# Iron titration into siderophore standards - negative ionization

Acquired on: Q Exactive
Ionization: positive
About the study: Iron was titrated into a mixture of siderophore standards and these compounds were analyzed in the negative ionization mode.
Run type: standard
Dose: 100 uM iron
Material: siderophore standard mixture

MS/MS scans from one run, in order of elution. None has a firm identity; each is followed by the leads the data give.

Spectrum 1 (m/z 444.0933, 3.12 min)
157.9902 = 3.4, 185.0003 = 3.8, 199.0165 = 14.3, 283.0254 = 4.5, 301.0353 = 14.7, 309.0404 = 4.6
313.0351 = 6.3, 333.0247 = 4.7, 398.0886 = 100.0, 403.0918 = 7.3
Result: Precursor loses CH2O2 to 398.0886. Ranked ion formulas (unconfirmed): C19H20ClN3NaO6+ (93% of fragment height). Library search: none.

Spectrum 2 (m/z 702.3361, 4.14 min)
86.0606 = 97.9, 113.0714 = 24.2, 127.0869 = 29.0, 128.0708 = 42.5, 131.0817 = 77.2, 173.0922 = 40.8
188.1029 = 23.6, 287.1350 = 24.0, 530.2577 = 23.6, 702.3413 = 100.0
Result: Ranked ion formulas (unconfirmed): C40H46F2N3O6+ (100% of fragment height). The first would be C40H45F2N3O6 as [M+H]+. If C40H46F2N3O6+: peaks explained: 287.1350 C17H17F2N2+, 188.1029 C7H14N3O3+, 173.0922 C7H13N2O3+, 131.0817 C5H11N2O2+, 128.0708 C6H10NO2+, 127.0869 C6H11N2O+, 113.0714 C5H9N2O+, 86.0606 C4H8NO+. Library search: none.

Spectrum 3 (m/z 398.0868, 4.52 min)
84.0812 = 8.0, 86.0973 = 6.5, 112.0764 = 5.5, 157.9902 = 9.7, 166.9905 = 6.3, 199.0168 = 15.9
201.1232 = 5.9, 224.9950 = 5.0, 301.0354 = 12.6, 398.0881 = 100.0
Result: By mass alone: 112.0764 C6H10NO+, 84.0812 C5H10N+. Often a marker: 84.0812 (lysine or pipecolate immonium); isomers are possible. Ranked ion formulas (unconfirmed): C12H20N3O10S+ (74% of fragment height). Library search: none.

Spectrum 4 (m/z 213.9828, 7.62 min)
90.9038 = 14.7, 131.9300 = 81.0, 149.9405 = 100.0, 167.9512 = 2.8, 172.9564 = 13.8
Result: Likely inorganic or metal-containing ion. (p = 0.80)
